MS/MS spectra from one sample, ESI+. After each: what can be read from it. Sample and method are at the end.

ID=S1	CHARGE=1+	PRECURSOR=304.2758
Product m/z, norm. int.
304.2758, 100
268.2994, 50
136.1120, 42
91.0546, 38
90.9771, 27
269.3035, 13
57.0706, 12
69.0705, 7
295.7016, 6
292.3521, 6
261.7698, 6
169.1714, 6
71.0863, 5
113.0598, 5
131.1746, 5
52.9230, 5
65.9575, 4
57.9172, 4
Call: Best ion formula, uncertain: C18H39ClN+. Observed at 4.8 min.

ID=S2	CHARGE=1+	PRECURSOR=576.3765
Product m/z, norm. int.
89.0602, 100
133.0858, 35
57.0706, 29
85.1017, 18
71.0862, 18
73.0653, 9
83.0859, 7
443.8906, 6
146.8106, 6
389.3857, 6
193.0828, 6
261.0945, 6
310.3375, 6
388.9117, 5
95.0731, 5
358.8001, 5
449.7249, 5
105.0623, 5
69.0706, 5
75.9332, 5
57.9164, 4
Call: Tentatively CCCCCCCCCCCCCCOCCOCCOCCOCCOCCOCCOS(=O)(=O)O or a related isomer (C26H54O10S, [M+NH4]+). Likely class: Organic sulfuric acids and derivatives. Observed at 6.8 min.
Chance of each structure for C26H54O10S [M+NH4]+: 0.54 CCCCCCCCCCCCCCOCCOCCOCCOCCOCCOCCOS(=O)(=O)O; 0.46 not listed

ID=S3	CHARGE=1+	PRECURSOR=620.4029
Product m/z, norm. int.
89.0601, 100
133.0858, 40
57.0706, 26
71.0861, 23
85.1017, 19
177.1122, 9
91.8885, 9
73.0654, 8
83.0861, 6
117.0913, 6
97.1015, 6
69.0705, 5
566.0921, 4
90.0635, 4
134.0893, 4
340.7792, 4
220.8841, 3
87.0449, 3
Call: Tentatively CCCCCCCCCCCCCCOCCOCCOCCOCCOCCOCCOCCOS(=O)(=O)O or a related isomer (C28H58O11S, [M+NH4]+). This scan alone may not settle the call. Observed at 6.8 min.
Chance of each structure for C28H58O11S [M+NH4]+: 0.61 CCCCCCCCCCCCCCOCCOCCOCCOCCOCCOCCOCCOS(=O)(=O)O; 0.39 not listed

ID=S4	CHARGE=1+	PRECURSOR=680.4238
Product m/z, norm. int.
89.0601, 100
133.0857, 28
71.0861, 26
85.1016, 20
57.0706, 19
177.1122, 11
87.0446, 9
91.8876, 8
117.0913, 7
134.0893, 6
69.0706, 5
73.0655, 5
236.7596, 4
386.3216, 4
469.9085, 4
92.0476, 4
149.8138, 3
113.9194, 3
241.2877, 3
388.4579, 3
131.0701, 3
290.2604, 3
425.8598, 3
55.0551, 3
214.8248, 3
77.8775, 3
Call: Assigned ions: 133.0857 C6H13O3+, 89.0601 C4H9O2+, 85.1016 C6H13+, 71.0861 C5H11+. Tentatively CCCCCCCCCCCCOCCOCCOCCOCCOCCOCCOCCOCCOCCOS(=O)(=O)O or a related isomer (C30H62O13S, [M+NH4]+). Observed at 5.9 min.
Chance of each structure for C30H62O13S [M+NH4]+: 0.54 CCCCCCCCCCCCOCCOCCOCCOCCOCCOCCOCCOCCOCCOS(=O)(=O)O; 0.46 not listed

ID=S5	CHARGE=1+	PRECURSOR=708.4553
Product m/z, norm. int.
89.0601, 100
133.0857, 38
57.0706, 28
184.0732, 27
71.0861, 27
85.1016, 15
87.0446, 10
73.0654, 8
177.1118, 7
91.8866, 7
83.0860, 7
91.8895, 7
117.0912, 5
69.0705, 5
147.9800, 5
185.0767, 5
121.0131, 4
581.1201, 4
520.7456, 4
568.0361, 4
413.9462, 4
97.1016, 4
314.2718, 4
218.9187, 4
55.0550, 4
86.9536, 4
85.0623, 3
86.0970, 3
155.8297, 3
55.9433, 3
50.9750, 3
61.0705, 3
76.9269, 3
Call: Fragments: 133.0857 C6H13O3+, 89.0601 C4H9O2+. Tentatively CCCCCCCCCCCCCCOCCOCCOCCOCCOCCOCCOCCOCCOCCOS(=O)(=O)O or a related isomer (C32H66O13S, [M+NH4]+). Observed at 6.8 min.
Chance of each structure for C32H66O13S [M+NH4]+: 0.50 CCCCCCCCCCCCCCOCCOCCOCCOCCOCCOCCOCCOCCOCCOS(=O)(=O)O; 0.50 not listed

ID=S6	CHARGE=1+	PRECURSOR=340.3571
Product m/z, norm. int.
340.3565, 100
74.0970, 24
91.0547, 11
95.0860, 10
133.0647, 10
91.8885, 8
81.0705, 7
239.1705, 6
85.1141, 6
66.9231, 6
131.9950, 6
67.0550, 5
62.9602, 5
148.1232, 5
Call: Fragments: 95.0860 C7H11+, 81.0705 C6H9+, 74.0970 C4H12N+, 67.0550 C5H7+. Best ion formula, uncertain: C22H46NO+. Observed at 4.9 min.

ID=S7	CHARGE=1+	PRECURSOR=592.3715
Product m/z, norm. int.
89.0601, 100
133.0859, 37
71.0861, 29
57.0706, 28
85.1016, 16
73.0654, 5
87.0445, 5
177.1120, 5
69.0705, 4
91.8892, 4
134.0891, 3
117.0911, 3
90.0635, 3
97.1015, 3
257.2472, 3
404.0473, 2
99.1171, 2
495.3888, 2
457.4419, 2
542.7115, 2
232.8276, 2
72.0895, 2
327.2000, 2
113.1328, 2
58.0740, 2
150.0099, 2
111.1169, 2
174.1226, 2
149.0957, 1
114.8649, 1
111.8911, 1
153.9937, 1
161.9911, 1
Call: Tentatively CCCCCCCCCCCCOCCOCCOCCOCCOCCOCCOCCOS(=O)(=O)O or a related isomer (C26H54O11S, [M+NH4]+). Observed at 5.8 min.
Chance of each structure for C26H54O11S [M+NH4]+: 0.63 CCCCCCCCCCCCOCCOCCOCCOCCOCCOCCOCCOS(=O)(=O)O; 0.37 not listed

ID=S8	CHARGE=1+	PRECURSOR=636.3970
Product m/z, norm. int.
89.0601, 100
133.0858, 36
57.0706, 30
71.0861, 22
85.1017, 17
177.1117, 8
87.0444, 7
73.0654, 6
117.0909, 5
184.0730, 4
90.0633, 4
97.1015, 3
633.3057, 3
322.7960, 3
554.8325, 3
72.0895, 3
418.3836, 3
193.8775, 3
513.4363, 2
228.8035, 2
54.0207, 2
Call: Ion C28H62NO12S+, likely [M+NH4]+ of C28H58O12S; structure open. Observed at 5.9 min.
Chance of each structure for C28H58O12S [M+NH4]+: 0.50 CCCCCCCCCCCCOCCOCCOCCOCCOCCOCCOCCOCCOS(=O)(=O)O; 0.50 not listed

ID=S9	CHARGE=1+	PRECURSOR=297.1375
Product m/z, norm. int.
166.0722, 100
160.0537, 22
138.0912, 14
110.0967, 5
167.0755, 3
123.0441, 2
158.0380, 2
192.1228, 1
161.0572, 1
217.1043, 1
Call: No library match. No confident formula. Small ions: 138.0912 C8H12NO+. Observed at 0.4 min.

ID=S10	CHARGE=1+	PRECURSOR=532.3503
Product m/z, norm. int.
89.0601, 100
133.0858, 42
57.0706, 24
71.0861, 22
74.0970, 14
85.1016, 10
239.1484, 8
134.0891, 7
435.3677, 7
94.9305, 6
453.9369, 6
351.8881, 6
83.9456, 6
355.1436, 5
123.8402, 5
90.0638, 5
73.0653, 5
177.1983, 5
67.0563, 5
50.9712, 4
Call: Tentatively CCCCCCCCCCCCCCOCCOCCOCCOCCOCCOS(=O)(=O)O or a related isomer (C24H50O9S, [M+NH4]+). Likely class: Organic sulfuric acids and derivatives. Observed at 6.7 min.
Chance of each structure for C24H50O9S [M+NH4]+: 0.65 CCCCCCCCCCCCCCOCCOCCOCCOCCOCCOS(=O)(=O)O; 0.35 not listed

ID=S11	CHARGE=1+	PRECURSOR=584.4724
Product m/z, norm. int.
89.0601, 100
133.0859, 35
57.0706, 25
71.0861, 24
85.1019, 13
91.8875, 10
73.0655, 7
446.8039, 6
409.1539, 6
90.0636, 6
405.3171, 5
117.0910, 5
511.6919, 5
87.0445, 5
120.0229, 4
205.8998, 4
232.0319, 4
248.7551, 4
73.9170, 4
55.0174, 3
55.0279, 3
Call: Tentatively CCCCCCCCCCCCCCOCCOCCOCCOCCOCCOCCOCCOCCO or a related isomer (C30H62O9, [M+NH4]+). Observed at 6.8 min.
Chance of each structure for C30H62O9 [M+NH4]+: 0.58 CCCCCCCCCCCCCCOCCOCCOCCOCCOCCOCCOCCOCCO; 0.42 not listed

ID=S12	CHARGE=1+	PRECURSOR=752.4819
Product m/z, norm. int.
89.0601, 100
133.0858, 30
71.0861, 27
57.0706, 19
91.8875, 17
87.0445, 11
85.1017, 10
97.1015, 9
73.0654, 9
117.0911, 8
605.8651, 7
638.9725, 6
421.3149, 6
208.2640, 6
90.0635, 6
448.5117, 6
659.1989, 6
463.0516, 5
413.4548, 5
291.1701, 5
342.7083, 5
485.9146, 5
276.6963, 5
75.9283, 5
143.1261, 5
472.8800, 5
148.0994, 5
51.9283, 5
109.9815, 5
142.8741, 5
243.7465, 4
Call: Tentatively CCCCCCCCCCCCCCOCCOCCOCCOCCOCCOCCOCCOCCOCCOCCOS(=O)(=O)O or a related isomer (C34H70O14S, [M+NH4]+). Observed at 6.8 min.
Chance of each structure for C34H70O14S [M+NH4]+: 0.60 CCCCCCCCCCCCCCOCCOCCOCCOCCOCCOCCOCCOCCOCCOCCOS(=O)(=O)O; 0.40 not listed

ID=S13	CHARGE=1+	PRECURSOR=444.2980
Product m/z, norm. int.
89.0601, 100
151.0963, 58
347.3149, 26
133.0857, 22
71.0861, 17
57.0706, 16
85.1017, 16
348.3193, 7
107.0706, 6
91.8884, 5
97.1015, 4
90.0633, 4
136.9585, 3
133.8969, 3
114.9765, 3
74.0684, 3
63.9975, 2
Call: [M+NH4]+ of C20H42O7S; probably 2-[2-(2-tetradecoxyethoxy)ethoxy]ethyl hydrogen sulfate, CCCCCCCCCCCCCCOCCOCCOCCOS(=O)(=O)O or a near isomer. Observed at 6.6 min.
Chance of each structure for C20H42O7S [M+NH4]+: 0.71 2-[2-(2-tetradecoxyethoxy)ethoxy]ethyl hydrogen sulfate, CCCCCCCCCCCCCCOCCOCCOCCOS(=O)(=O)O; 0.29 not listed

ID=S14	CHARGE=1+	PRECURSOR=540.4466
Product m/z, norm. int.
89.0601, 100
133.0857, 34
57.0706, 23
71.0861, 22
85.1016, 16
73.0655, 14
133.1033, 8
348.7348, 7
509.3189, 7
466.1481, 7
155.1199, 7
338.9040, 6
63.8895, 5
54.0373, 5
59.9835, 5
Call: Tentatively CCCCCCCCCCCCCCOCCOCCOCCOCCOCCOCCOCCO or a related isomer (C28H58O8, [M+NH4]+). Observed at 6.8 min.
Chance of each structure for C28H58O8 [M+NH4]+: 0.59 CCCCCCCCCCCCCCOCCOCCOCCOCCOCCOCCOCCO; 0.41 not listed

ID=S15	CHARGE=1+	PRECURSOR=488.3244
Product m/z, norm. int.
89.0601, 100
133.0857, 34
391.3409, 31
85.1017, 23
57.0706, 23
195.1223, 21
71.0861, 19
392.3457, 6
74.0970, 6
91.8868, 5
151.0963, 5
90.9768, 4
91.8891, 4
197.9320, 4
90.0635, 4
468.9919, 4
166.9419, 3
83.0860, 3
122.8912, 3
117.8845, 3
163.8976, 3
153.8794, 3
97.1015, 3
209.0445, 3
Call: Fragments: 133.0857 C6H13O3+, 89.0601 C4H9O2+, 85.1017 C6H13+, 57.0706 C4H9+. Tentatively CCCCCCCCCCCCCCOCCOCCOCCOCCOS(=O)(=O)O or a related isomer (C22H46O8S, [M+NH4]+). Likely class: Organic sulfuric acids and derivatives. Observed at 6.7 min.
Chance of each structure for C22H46O8S [M+NH4]+: 0.63 CCCCCCCCCCCCCCOCCOCCOCCOCCOS(=O)(=O)O; 0.37 not listed

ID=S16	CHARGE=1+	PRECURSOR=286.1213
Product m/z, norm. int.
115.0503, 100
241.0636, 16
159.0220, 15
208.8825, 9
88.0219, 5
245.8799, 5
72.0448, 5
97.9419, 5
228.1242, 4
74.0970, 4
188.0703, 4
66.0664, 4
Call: Best ion formula, uncertain: C12H20N3O3S+. Observed at 0.9 min.

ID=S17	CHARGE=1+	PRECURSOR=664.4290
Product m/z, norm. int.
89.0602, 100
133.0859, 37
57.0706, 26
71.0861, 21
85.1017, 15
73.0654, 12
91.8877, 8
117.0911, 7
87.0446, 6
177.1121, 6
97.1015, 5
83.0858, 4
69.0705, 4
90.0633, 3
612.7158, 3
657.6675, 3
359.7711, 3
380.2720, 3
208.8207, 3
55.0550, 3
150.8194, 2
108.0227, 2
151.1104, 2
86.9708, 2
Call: Best ion formula, uncertain: C30H66NO12S+. Observed at 6.8 min.
Chance of each structure for C30H62O12S [M+NH4]+: 0.45 CCCCCCCCCCCCCCOCCOCCOCCOCCOCCOCCOCCOCCOS(=O)(=O)O; 0.55 not listed

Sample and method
Species: Homo sapiens
Acquired on: Q Exactive
Study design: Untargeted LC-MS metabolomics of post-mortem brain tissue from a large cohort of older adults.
Material: brain tissue
Project: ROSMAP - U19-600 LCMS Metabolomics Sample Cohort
